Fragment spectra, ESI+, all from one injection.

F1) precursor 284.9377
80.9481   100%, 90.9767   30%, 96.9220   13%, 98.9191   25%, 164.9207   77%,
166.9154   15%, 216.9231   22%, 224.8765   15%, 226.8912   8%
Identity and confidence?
Reads as inorganic or metal-containing ion. Estimated probability 0.80. It comes off at 38 s.

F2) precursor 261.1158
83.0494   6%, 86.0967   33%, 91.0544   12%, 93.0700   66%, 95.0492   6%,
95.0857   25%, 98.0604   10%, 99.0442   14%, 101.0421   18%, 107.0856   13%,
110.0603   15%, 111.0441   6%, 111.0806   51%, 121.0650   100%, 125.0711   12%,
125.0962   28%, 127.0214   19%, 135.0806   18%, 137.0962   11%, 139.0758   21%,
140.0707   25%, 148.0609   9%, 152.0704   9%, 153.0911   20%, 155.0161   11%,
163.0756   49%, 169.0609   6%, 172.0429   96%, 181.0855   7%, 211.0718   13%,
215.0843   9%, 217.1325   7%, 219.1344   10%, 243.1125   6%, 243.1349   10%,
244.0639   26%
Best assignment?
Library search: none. No formula scored well. Low-mass fragments fit 125.0962 C8H13O+, 111.0806 C7H11O+, 93.0700 C7H9+. It comes off at 60 s.

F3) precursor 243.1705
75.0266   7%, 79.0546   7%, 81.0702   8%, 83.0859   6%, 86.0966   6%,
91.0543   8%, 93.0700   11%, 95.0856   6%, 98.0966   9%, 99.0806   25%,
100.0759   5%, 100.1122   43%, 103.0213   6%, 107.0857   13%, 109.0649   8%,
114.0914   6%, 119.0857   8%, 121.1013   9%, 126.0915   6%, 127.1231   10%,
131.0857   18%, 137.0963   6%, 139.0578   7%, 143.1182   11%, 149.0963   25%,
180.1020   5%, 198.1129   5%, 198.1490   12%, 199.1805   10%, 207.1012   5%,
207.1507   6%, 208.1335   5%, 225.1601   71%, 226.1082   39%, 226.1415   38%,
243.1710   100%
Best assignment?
C12H23N2O3+; most likely C12H22N2O3 as [M+H]+. No structure assigned. Estimated probability 0.80. It comes off at 160 s.

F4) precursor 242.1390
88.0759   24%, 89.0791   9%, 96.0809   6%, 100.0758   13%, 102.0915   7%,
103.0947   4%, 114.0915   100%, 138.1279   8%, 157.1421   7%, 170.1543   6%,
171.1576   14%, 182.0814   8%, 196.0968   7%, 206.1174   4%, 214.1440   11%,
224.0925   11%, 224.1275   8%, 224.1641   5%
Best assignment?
Peaks explained: 214.1440 C11H20NO3+, 114.0915 C6H12NO+, 100.0758 C5H10NO+, 88.0759 C4H10NO+. C12H20NO4+; most likely C12H19NO4 as [M+H]+. No structure assigned. Estimated probability 0.83. It comes off at 178 s.

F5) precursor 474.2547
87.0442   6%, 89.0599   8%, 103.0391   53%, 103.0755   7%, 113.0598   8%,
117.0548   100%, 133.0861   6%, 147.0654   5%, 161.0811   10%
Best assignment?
Fragment formulas: 161.0811 C7H13O4+, 117.0548 C5H9O3+, 113.0598 C6H9O2+, 103.0755 C5H11O2+, 103.0391 C4H7O3+, 89.0599 C4H9O2+. Likely COC(=O)COCCOCCOCCOCCOCCOCCOCCOCC(=O)O (C19H36O12, [M+NH4]+). Estimated probability 0.72. It comes off at 267 s.
Structure candidates for C19H36O12 [M+NH4]+, most likely first: COC(=O)COCCOCCOCCOCCOCCOCCOCCOCC(=O)O, p=72%; none of these, p=28%

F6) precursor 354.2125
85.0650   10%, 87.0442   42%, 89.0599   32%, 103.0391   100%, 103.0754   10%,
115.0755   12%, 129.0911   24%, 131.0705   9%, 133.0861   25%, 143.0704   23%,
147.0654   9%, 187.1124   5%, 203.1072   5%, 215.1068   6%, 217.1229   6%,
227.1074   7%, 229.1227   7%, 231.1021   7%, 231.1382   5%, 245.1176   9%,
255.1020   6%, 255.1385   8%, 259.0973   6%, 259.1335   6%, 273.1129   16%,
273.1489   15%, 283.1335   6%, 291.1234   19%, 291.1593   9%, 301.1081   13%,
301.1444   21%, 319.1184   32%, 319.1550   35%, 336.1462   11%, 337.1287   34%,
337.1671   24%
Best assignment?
Best ion formula, uncertain: C15H32NO8+. Estimated probability 0.56. It comes off at 292 s.

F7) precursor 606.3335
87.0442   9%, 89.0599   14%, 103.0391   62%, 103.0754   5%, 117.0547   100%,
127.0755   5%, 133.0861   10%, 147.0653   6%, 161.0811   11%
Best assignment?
Fragments: 117.0547 C5H9O3+, 103.0391 C4H7O3+. Likely COC(=O)COCCOCCOCCOCCOCCOCCOCCOCCOCCOCCOCC(=O)O (C25H48O15, [M+NH4]+). Estimated probability 0.71. It comes off at 302 s.
Structure candidates for C25H48O15 [M+NH4]+, most likely first: COC(=O)COCCOCCOCCOCCOCCOCCOCCOCCOCCOCCOCC(=O)O, p=71%; none of these, p=29%

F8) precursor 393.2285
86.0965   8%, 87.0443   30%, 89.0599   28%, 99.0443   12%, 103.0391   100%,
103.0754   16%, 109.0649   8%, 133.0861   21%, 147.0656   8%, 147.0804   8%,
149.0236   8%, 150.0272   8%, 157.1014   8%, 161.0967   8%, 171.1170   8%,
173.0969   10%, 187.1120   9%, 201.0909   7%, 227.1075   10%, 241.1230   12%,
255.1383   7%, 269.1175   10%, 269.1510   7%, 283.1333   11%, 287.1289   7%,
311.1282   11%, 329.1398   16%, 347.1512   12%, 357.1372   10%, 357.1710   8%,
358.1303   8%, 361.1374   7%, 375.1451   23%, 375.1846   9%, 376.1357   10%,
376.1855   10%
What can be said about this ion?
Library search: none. No formula scored well. Low-mass fragments fit 103.0391 C4H7O3+, 89.0599 C4H9O2+, 87.0443 C4H7O2+. It comes off at 303 s.

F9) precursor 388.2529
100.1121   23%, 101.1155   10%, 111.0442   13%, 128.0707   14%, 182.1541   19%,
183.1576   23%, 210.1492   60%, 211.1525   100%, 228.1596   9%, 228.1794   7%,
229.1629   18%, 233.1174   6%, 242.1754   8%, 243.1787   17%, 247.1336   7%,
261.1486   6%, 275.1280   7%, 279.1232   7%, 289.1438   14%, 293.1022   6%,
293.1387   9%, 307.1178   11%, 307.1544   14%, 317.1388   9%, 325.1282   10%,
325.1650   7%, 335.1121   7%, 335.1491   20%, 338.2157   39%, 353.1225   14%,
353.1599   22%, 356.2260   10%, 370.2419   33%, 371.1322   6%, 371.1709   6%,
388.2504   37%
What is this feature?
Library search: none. No formula scored well. Precursor loses H2O to 370.2419. Low-mass fragments fit 128.0707 C6H10NO2+, 111.0442 C6H7O2+, 100.1121 C6H14N+. It comes off at 312 s.

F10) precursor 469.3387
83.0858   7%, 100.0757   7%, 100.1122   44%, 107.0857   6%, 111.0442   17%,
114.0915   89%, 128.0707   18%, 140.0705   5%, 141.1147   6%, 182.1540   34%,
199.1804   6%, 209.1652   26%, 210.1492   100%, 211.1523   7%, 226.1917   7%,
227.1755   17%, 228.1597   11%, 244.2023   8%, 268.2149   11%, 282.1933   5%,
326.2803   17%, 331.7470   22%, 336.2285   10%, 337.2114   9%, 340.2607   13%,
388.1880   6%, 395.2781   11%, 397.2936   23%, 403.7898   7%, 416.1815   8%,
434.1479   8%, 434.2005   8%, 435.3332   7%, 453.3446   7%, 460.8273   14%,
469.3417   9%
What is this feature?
Fragments: 210.1492 C12H20NO2+, 182.1540 C11H20NO+, 114.0915 C6H12NO+, 100.1122 C6H14N+. C24H45N4O5+; most likely C24H44N4O5 as [M+H]+. No structure assigned. Estimated probability 0.79. It comes off at 325 s.

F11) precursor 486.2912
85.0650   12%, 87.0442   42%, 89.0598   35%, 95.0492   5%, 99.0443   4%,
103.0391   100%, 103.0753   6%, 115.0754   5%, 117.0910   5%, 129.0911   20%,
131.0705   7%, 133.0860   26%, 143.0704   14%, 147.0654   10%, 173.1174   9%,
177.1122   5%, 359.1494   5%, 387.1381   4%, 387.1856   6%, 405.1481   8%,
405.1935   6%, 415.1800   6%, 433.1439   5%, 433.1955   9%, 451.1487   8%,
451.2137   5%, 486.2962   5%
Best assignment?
Best ion formula, uncertain: C21H44NO11+. This spectrum alone may not be enough to confirm it. Estimated probability 0.61. It comes off at 327 s.

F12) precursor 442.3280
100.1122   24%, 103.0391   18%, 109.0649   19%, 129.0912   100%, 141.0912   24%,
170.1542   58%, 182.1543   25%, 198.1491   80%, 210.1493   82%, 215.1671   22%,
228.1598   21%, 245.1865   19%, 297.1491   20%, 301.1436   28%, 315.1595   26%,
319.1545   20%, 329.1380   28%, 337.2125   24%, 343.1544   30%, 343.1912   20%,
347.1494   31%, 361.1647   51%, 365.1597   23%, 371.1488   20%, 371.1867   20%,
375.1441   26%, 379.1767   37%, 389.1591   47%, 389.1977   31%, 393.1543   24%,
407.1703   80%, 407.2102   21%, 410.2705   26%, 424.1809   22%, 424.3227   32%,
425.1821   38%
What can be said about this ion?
C23H44N3O5+; most likely C23H43N3O5 as [M+H]+. No structure assigned. Some main peaks are unassigned, so the spectrum may be mixed. It comes off at 374 s.

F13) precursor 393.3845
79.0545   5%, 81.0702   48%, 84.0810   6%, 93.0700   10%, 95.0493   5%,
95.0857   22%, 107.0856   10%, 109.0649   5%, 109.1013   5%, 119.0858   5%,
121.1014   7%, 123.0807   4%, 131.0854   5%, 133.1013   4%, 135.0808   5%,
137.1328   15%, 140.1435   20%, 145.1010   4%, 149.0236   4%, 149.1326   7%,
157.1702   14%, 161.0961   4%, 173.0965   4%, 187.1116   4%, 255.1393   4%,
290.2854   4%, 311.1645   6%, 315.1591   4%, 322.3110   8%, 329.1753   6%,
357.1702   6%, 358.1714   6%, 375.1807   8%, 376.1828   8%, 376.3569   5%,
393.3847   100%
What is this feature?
C25H49N2O+; most likely C25H48N2O as [M+H]+. No structure assigned. Likely class: Prenol lipids. Estimated probability 0.83. It comes off at 401 s.

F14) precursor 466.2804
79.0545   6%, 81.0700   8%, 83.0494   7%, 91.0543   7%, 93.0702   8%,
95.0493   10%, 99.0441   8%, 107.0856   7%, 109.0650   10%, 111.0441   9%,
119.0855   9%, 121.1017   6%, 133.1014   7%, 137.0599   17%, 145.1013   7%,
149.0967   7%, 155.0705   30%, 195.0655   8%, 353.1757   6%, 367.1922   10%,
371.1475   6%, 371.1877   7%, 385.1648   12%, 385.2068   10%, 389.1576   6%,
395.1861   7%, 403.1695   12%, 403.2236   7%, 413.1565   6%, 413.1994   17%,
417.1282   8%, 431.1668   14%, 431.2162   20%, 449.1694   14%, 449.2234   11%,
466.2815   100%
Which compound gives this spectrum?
Best ion formula, uncertain: C25H40NO7+. Estimated probability 0.78. It comes off at 404 s.
Structure candidates for C25H36O7 [M+NH4]+, most likely first: COc1cc(C(=O)OC2CC(C)=CCCC3(C)OC3C(O)C2C(C)C)cc(OC)c1OC, p=29%; COc1cc(C(=O)OC2C=C(C)CCC3OC3(C)CC(O)C2C(C)C)cc(OC)c1OC, p=12%; COc1cc(C(=O)OC2CC3(C)OC3CCC(C)=CC(O)C2C(C)C)cc(OC)c1OC, p=5%; none of these, p=54%

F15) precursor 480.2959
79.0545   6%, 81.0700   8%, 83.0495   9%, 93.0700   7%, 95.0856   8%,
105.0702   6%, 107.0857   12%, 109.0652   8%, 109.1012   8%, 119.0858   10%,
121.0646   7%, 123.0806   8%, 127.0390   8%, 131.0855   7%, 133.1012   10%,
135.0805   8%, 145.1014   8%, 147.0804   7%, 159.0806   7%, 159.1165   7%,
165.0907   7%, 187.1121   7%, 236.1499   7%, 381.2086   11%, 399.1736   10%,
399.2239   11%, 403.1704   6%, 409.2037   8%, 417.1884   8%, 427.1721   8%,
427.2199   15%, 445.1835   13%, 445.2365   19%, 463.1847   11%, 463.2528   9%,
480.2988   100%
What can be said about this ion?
Ion formula C26H42NO7+; adduct and structure open. A better scan would help confirm this. Estimated probability 0.98. It comes off at 429 s.

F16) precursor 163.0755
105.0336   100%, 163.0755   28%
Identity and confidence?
C10H11O2+; most likely C10H10O2 as [M+H]+. No structure assigned. Estimated probability 0.90. It comes off at 447 s.
Structure candidates for C10H10O2 [M+H]+, most likely first: Allyl benzoate, C=CCOC(=O)c1ccccc1, p=13%; Benzoylacetone, CC(=O)CC(=O)c1ccccc1, p=13%; 1-(7-methoxycyclohepta-1,3,4,6-tetraen-1-yl)ethanone, COC1=CC=C=CC=C1C(C)=O, p=8%; none of these, p=66%

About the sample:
Source given for the study: Ocean Environmental Samples
Acquired on: Q Exactive
Study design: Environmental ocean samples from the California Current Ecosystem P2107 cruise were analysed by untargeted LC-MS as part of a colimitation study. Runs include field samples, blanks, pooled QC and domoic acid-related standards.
Run details: method: Q Exactive
Data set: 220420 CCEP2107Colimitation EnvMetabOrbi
Keywords: Ocean
